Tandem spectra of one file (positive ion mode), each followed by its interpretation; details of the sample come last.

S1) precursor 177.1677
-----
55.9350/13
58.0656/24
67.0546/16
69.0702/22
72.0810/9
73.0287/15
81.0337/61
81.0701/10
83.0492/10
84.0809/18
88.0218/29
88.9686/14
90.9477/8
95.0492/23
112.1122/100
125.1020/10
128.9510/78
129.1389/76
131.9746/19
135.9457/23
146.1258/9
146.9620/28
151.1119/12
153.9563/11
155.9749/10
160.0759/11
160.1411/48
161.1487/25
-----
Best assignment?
Precursor loses NH3 to 160.1411. Observed at 2.4 min.

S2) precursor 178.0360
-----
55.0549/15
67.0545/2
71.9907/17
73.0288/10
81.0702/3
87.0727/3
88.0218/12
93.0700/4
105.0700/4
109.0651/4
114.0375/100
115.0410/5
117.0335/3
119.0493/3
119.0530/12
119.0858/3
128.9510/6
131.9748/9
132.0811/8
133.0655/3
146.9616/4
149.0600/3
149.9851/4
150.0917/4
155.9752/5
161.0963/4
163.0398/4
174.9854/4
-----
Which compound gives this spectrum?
[M+H]+ of C6H11NOS2; best candidate, uncertain: sulforaphane, C[S+]([O-])CCCCN=C=S. The call may need more than this one scan. Observed at 2.6 min.
Fragment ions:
55.0549 = C4H7+
71.9907 = C2H2NS+
88.0218 = C3H6NS+ loss of C3H6OS
114.0375 = C5H8NS+ loss of CH4OS
119.0530 = C5H11OS+ loss of CHNS
Structure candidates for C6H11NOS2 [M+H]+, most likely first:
sulforaphane, C[S+]([O-])CCCCN=C=S: 0.59
none of these: 0.41

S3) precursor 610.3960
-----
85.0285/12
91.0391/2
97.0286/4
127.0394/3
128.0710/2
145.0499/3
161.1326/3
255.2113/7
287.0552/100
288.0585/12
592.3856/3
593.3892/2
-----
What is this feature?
Tentative composition C33H56NO9+. The call may need more than this one scan. Observed at 2.7 min.
Fragment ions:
85.0285 = C4H5O2+
97.0286 = C5H5O2+
255.2113 = C19H27+
287.0552 = C15H11O6+

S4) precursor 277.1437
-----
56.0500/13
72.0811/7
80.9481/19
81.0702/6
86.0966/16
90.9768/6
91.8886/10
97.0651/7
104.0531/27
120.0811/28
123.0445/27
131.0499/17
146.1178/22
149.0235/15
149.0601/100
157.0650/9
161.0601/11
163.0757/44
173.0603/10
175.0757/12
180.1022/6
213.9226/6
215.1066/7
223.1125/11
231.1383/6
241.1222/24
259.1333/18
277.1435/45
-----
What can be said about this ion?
Precursor loses H2O to 259.1333, 2 H2O to 241.1222, 3 H2O to 223.1125. Fragments with one fitting formula: 146.1178 C7H16NO2+, 123.0445 C7H7O2+, 120.0811 C8H10N+, 97.0651 C6H9O+, 86.0966 C5H12N+, 81.0702 C6H9+, 72.0811 C4H10N+, 56.0500 C3H6N+. Observed at 2.8 min.

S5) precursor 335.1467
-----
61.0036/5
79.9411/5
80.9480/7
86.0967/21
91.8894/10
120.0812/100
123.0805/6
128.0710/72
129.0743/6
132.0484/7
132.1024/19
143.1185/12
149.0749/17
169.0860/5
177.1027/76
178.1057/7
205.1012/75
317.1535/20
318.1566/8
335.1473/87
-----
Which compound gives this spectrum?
Fragments with one fitting formula: 143.1185 C7H15N2O+, 132.1024 C6H14NO2+, 128.0710 C6H10NO2+, 123.0805 C8H11O+, 120.0812 C8H10N+, 86.0967 C5H12N+. Observed at 2.8 min.

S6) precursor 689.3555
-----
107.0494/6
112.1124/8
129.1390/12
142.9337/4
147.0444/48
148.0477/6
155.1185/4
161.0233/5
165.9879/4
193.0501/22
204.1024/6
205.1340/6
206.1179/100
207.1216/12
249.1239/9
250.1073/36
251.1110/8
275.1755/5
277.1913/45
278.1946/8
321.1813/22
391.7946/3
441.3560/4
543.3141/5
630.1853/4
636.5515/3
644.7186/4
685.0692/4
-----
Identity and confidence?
Fragments with one fitting formula: 129.1390 C7H17N2+, 112.1124 C7H14N+, 107.0494 C7H7O+. Observed at 3.0 min.

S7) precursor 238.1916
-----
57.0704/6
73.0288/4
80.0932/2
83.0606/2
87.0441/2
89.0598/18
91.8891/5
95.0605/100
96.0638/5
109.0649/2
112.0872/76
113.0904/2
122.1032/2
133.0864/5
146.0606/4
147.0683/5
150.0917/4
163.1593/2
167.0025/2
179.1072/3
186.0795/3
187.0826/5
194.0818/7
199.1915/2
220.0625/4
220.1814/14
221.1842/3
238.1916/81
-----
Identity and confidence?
Likely formula C13H23N3O ([M+H]+, ion C13H24N3O+). A better scan would help confirm this. Observed at 3.0 min.
Fragment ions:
57.0704 = C4H9+
95.0605 = C5H7N2+
112.0872 = C5H10N3+
150.0917 = C9H12NO+ loss of C4H12N2
220.1814 = C13H22N3+ loss of H2O
238.1916 = C13H24N3O+ (precursor)

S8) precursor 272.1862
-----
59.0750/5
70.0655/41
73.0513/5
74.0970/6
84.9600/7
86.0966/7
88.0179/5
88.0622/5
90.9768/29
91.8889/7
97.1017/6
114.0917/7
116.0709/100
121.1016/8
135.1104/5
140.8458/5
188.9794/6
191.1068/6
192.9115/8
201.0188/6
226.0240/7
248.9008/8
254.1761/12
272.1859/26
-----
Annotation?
Likely formula C14H25NO4 ([M+H]+, ion C14H26NO4+). Class: Carboxylic acids and derivatives. Observed at 3.2 min.
Fragment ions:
70.0655 = C4H8N+
74.0970 = C4H12N+
86.0966 = C5H12N+
97.1017 = C7H13+
114.0917 = C6H12NO+
116.0709 = C5H10NO2+
121.1016 = C9H13+
191.1068 = C12H15O2+ loss of C2H11NO2
254.1761 = C14H24NO3+ loss of H2O
272.1859 = C14H26NO4+ (precursor)

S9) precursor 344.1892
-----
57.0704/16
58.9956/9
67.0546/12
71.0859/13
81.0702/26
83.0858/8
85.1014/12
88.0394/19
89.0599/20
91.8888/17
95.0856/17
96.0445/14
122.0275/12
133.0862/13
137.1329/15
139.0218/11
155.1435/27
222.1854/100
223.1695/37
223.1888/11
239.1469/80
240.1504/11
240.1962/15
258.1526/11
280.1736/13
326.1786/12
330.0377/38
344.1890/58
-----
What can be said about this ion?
Likely formula C17H29NO4S ([M+H]+, ion C17H30NO4S+). Class: Carboxylic acids and derivatives. Observed at 4.1 min.
Fragment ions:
57.0704 = C4H9+
58.9956 = C2H3S+
67.0546 = C5H7+
71.0859 = C5H11+
81.0702 = C6H9+
83.0858 = C6H11+
85.1014 = C6H13+
88.0394 = C3H6NO2+
95.0856 = C7H11+
96.0445 = C5H6NO+
122.0275 = C3H8NO2S+
137.1329 = C10H17+
139.0218 = C7H7OS+
155.1435 = C10H19O+
222.1854 = C14H24NO+
223.1695 = C14H23O2+
239.1469 = C14H23OS+
240.1962 = C14H26NO2+
258.1526 = C13H24NO2S+ loss of C4H6O2
280.1736 = C16H26NOS+ loss of CH2O2 + H2O
326.1786 = C17H28NO3S+ loss of H2O
344.1890 = C17H30NO4S+ (precursor)

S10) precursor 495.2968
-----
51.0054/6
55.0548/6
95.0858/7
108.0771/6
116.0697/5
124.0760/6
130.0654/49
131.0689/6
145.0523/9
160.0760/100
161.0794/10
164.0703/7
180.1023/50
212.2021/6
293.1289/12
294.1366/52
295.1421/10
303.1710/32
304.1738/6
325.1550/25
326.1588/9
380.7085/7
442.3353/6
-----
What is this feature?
Ranked ion formulas (unconfirmed): C28H39N4O4+, score 0.10. Fragments with one fitting formula: 130.0654 C9H8N+, 124.0760 C7H10NO+, 95.0858 C7H11+, 55.0548 C4H7+. Observed at 4.5 min.

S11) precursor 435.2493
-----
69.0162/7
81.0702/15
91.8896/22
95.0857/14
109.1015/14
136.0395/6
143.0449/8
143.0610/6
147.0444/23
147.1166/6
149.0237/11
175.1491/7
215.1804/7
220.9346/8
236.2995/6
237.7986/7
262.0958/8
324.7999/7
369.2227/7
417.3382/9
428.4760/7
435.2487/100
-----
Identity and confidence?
Fragments with one fitting formula: 143.0610 C9H7N2+, 143.0449 C5H7N2O3+, 109.1015 C8H13+, 95.0857 C7H11+, 81.0702 C6H9+. Observed at 4.5 min.

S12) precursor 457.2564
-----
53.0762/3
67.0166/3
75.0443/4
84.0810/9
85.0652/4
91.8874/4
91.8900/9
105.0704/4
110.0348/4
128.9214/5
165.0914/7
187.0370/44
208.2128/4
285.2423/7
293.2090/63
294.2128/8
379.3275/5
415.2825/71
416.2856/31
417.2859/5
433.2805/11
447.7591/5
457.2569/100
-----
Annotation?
Fragments with one fitting formula: 165.0914 C10H13O2+, 110.0348 C4H4N3O+, 105.0704 C8H9+, 85.0652 C5H9O+, 84.0810 C5H10N+, 75.0443 C3H7O2+. Observed at 4.9 min.

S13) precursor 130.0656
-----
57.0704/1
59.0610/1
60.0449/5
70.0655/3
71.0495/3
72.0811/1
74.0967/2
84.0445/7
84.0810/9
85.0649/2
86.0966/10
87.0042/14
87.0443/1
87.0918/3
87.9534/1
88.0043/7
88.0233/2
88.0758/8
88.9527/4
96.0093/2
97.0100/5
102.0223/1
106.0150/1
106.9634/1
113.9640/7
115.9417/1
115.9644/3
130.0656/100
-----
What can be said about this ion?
Tentative composition C9H8N+. The call may need more than this one scan. Observed at 5.0 min.

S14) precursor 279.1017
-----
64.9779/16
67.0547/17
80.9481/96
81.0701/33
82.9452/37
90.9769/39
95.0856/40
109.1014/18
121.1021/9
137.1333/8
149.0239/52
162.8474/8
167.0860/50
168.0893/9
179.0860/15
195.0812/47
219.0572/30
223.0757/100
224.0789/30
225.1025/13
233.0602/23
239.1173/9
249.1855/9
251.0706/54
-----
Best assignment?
Precursor loses C2H4 to 251.0706, C2H6O to 233.0602. Fragments with one fitting formula: 109.1014 C8H13+, 95.0856 C7H11+, 81.0701 C6H9+, 67.0547 C5H7+. Observed at 5.4 min.

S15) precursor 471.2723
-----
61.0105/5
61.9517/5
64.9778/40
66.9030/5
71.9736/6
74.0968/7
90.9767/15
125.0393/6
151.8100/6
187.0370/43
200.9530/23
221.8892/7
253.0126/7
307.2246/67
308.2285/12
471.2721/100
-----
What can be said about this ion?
Tentative composition C26H40NaO6+. Observed at 5.6 min.

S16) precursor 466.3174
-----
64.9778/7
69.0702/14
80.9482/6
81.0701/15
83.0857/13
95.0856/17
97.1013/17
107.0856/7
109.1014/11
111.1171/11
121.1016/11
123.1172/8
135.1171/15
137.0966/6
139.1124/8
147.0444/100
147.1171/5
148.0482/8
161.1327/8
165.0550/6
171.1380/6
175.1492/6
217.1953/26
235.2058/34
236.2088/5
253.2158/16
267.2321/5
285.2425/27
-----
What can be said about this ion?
Ranked ion formulas (unconfirmed): C26H44NO6+, score 0.80. If C26H44NO6+: fragment formulas: 285.2425 C17H33O3+, 267.2321 C17H31O2+, 253.2158 C16H29O2+, 235.2058 C16H27O+, 217.1953 C16H25+, 175.1492 C13H19+, 171.1380 C10H19O2+, 165.0550 C9H9O3+, 161.1327 C12H17+, 147.1171 C11H15+, 147.0444 C9H7O2+, 139.1124 C9H15O+, 137.0966 C9H13O+, 135.1171 C10H15+, 123.1172 C9H15+, 121.1016 C9H13+, 111.1171 C8H15+, 109.1014 C8H13+, 107.0856 C8H11+, 97.1013 C7H13+, 95.0856 C7H11+, 83.0857 C6H11+, 81.0701 C6H9+, 69.0702 C5H9+. Observed at 5.6 min.

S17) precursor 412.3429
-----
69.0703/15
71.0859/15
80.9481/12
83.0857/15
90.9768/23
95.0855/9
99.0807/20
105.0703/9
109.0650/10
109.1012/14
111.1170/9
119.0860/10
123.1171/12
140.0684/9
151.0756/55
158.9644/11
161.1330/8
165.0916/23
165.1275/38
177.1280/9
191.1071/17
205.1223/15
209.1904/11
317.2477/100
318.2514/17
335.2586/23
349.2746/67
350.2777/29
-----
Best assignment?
Tentative composition C24H46NO4+. Observed at 6.5 min.
Fragment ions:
69.0703 = C5H9+
71.0859 = C5H11+
83.0857 = C6H11+
95.0855 = C7H11+
99.0807 = C6H11O+
105.0703 = C8H9+
109.0650 = C7H9O+
109.1012 = C8H13+
111.1170 = C8H15+
119.0860 = C9H11+
123.1171 = C9H15+
151.0756 = C9H11O2+
161.1330 = C12H17+
165.0916 = C10H13O2+
165.1275 = C11H17O+
177.1280 = C12H17O+
191.1071 = C12H15O2+
205.1223 = C13H17O2+
209.1904 = C14H25O+
317.2477 = C21H33O2+ loss of C3H13NO2
335.2586 = C21H35O3+ loss of C3H11NO
349.2746 = C22H37O3+ loss of C2H9NO

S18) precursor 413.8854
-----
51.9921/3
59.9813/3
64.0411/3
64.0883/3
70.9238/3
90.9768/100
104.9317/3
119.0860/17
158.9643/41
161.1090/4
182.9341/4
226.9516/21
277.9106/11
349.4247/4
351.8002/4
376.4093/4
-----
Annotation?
Likely inorganic or metal-containing ion. Observed at 8.3 min.

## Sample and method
Source: Homo sapiens
MS platform: Q Exactive
Study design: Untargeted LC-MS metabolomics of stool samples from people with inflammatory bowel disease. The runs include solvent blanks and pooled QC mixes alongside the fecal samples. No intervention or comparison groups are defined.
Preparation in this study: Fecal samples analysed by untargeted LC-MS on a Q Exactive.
Clinical group: inflammatory bowel disease
Material: feces
Dataset: IBD Stool Samples Metabolomics
Tags: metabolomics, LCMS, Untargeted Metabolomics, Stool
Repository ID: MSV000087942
